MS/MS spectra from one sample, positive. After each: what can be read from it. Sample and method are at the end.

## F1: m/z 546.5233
- > 50 %: 262.252 [C18H32N+]
- 15–50 %: 263.255,546.525 [C36H68NO2+ (precursor)]
- ≤ 15 %: 97.101 [C7H13+],121.099,133.103,136.119,245.224,261.257 [C19H33+],284.287
Composition C36H68NO2+; not identified further. A better scan would help confirm this. (p = 0.93). It comes off at 723 s.

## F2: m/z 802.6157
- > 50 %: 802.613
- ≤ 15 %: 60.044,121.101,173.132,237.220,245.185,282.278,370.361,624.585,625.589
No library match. No formula scored well. Small ions: 173.132 C13H17+, 121.101 C9H13+, 60.044 C2H6NO+. It comes off at 721 s.

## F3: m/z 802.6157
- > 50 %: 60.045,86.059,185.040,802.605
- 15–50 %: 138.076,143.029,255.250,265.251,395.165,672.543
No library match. No formula scored well. Small ions: 86.059 C4H8NO+, 60.045 C2H6NO+. It comes off at 722 s.

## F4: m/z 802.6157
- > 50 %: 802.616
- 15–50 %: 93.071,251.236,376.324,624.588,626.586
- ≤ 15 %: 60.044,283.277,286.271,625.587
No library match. No formula scored well. Small ions: 60.044 C2H6NO+. It comes off at 722 s.

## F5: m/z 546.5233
- > 50 %: 262.252 [C18H32N+]
- 15–50 %: 263.254,280.263 [C18H34NO+],546.523 [C36H68NO2+ (precursor)]
- ≤ 15 %: 94.065 [C6H8N+],109.101 [C8H13+],177.163 [C13H21+],268.300 [C18H38N+],290.282 [C20H36N+],528.516
C36H68NO2+; most likely C36H69NO3 as [M+H-H2O]+. No structure assigned. (p = 0.83). It comes off at 724 s.

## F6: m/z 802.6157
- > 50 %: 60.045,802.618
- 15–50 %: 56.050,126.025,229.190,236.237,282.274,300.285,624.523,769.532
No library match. No formula scored well. Small ions: 60.045 C2H6NO+. It comes off at 721 s.

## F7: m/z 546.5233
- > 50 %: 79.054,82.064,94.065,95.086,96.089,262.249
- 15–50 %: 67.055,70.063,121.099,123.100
Ion formula probably C36H68NO2+. It comes off at 723 s.

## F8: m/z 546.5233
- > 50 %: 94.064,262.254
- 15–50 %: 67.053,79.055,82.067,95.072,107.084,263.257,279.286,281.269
Composition C36H68NO2+; not identified further. A better scan would help confirm this. It comes off at 723 s.

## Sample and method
Organism or sample type: Tunicata
Acquired on: 6545 Q-TOF LC/MS
Preparation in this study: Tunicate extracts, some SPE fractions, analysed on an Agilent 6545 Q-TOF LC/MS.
Material: tunicate
Method: Agilent 6545 Q-TOF LC/MS
Study: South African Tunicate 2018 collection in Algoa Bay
